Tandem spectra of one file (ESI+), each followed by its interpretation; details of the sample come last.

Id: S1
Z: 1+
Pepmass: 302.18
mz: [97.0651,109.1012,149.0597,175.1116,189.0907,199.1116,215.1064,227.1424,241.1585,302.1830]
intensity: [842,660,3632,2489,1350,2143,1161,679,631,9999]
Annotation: By mass alone: 109.1012 C8H13+, 97.0651 C6H9O+. RT 4.7 min.

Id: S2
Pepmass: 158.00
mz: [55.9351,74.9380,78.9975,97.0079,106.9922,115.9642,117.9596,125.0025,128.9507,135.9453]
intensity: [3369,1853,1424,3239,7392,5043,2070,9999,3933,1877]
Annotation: Likely inorganic or metal-containing ion. RT 4.7 min.

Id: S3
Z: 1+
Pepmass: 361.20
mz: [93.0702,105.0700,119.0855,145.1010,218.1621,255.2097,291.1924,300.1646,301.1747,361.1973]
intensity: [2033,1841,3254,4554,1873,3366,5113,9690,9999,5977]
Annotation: By mass alone: 119.0855 C9H11+, 105.0700 C8H9+, 93.0702 C7H9+. RT 4.5 min.

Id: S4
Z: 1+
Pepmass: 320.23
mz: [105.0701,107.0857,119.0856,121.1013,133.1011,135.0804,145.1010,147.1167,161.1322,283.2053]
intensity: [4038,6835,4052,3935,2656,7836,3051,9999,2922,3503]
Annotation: Tentative composition C20H31O3+. What was isolated is the M+1 isotope of that ion. RT 4.5 min.

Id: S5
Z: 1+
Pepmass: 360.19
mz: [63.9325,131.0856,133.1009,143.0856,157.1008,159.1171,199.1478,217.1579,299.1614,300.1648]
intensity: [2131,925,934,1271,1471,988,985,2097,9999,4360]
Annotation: By mass alone: 157.1008 C12H13+, 143.0856 C11H11+, 131.0856 C10H11+. RT 4.5 min.

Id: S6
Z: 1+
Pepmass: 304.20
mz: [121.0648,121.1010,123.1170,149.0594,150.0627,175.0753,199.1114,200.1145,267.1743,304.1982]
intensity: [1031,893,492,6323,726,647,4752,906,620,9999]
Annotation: By mass alone: 123.1170 C9H15+, 121.0648 C8H9O+. RT 4.5 min.

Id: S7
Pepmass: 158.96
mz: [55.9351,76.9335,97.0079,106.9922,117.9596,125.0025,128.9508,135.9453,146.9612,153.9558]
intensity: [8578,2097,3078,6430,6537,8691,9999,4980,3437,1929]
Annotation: Likely inorganic or metal-containing ion. RT 4.7 min.

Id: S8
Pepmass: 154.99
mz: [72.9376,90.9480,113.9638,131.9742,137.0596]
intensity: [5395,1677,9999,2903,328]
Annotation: Likely inorganic or metal-containing ion. RT 4.6 min.

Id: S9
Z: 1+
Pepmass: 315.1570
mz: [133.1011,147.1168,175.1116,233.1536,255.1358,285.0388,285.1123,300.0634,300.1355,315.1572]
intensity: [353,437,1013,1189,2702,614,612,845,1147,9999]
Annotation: By mass alone: 147.1168 C11H15+. RT 4.4 min.

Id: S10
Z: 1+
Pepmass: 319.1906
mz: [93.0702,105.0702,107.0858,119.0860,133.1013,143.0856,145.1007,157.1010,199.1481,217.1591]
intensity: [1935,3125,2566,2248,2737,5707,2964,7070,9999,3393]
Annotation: By mass alone: 157.1010 C12H13+, 143.0856 C11H11+, 119.0860 C9H11+, 107.0858 C8H11+, 105.0702 C8H9+, 93.0702 C7H9+. RT 4.5 min.

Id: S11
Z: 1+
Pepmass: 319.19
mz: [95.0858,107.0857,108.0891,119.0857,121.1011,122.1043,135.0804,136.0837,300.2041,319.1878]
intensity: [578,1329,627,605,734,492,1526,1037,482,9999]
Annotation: By mass alone: 135.0804 C9H11O+, 119.0857 C9H11+, 107.0857 C8H11+, 95.0858 C7H11+. RT 4.7 min.

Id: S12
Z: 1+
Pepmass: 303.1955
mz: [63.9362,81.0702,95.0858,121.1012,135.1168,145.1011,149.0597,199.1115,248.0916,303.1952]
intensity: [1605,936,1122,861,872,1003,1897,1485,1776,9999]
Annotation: By mass alone: 135.1168 C10H15+, 95.0858 C7H11+, 81.0702 C6H9+. RT 4.6 min.

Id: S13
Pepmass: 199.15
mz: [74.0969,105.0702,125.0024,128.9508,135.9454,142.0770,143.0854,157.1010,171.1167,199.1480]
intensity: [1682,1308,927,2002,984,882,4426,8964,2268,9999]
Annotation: By mass alone: 105.0702 C8H9+. RT 4.7 min.

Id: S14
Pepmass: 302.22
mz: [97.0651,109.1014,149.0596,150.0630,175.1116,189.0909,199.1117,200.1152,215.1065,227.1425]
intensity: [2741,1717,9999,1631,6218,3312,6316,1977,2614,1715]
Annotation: Composition C20H29O2+; not identified further. What was isolated is the M+1 isotope of that ion. RT 4.7 min.

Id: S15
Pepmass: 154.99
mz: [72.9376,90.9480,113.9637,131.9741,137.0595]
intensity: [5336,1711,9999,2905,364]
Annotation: Likely inorganic or metal-containing ion. RT 4.5 min.

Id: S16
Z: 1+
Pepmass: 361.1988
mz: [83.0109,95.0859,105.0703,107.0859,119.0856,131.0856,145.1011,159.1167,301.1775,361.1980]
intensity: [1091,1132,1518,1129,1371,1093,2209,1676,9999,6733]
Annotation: By mass alone: 131.0856 C10H11+, 119.0856 C9H11+, 107.0859 C8H11+, 105.0703 C8H9+, 95.0859 C7H11+. RT 4.7 min.

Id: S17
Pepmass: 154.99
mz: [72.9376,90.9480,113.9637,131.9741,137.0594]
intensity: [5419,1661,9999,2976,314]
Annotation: Likely inorganic or metal-containing ion. RT 4.6 min.

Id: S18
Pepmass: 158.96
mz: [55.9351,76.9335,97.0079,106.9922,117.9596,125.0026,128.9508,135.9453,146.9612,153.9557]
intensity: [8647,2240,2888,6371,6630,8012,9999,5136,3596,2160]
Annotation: Likely inorganic or metal-containing ion. RT 4.6 min.

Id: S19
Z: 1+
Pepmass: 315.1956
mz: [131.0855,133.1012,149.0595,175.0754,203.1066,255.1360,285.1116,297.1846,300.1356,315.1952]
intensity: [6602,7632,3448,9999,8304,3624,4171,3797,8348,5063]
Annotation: By mass alone: 131.0855 C10H11+. RT 4.5 min.

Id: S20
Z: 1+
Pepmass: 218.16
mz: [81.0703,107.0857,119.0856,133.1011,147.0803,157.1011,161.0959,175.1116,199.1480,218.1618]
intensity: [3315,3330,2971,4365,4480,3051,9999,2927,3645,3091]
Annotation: Not annotated. RT 4.5 min.

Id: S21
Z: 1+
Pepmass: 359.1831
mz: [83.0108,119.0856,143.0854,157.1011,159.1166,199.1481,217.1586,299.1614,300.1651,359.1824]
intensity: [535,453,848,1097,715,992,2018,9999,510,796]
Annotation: By mass alone: 157.1011 C12H13+, 143.0854 C11H11+. RT 4.4 min.

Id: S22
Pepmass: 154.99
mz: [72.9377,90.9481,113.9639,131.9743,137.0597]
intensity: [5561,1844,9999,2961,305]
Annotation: Likely inorganic or metal-containing ion. RT 4.7 min.

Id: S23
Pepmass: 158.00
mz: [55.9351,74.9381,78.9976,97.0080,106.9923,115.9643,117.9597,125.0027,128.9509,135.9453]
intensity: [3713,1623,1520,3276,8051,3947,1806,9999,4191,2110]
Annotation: Likely inorganic or metal-containing ion. RT 4.5 min.

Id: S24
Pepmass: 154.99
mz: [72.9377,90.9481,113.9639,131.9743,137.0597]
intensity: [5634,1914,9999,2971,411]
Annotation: Likely inorganic or metal-containing ion. RT 4.5 min.

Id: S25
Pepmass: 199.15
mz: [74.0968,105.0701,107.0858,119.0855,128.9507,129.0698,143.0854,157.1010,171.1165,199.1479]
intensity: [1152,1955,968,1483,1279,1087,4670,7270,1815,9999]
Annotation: By mass alone: 129.0698 C10H9+, 119.0855 C9H11+, 107.0858 C8H11+, 105.0701 C8H9+. RT 4.6 min.

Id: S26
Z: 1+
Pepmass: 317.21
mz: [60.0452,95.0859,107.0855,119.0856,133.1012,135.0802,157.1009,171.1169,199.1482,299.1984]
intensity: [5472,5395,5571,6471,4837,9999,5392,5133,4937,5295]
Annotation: By mass alone: 171.1169 C13H15+, 157.1009 C12H13+, 135.0802 C9H11O+, 119.0856 C9H11+, 107.0855 C8H11+, 95.0859 C7H11+. RT 4.5 min.

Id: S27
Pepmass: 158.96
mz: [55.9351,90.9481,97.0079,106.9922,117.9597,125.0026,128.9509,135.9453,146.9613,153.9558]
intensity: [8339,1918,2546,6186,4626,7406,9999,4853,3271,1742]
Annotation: Likely inorganic or metal-containing ion. RT 4.5 min.

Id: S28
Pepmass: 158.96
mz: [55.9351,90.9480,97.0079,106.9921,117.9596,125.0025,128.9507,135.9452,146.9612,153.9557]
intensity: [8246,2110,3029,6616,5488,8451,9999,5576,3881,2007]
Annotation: Likely inorganic or metal-containing ion. RT 4.6 min.

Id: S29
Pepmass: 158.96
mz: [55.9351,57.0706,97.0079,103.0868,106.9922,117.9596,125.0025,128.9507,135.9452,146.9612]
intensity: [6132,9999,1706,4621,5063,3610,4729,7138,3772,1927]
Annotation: Likely inorganic or metal-containing ion. RT 4.5 min.

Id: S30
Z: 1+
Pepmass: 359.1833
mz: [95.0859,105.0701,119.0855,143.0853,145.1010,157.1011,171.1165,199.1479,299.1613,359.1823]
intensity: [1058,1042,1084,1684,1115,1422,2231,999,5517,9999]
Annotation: By mass alone: 171.1165 C13H15+, 157.1011 C12H13+, 143.0853 C11H11+, 119.0855 C9H11+, 105.0701 C8H9+, 95.0859 C7H11+. RT 4.6 min.

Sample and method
Species: Euphorbiaceae
Mass spectrometer: Q-Exactive Plus
Preparation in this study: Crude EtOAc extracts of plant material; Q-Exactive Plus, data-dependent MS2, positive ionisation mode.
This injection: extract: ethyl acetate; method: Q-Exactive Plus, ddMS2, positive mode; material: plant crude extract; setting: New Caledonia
Study: New Caledonian Euphorbiaceae part1
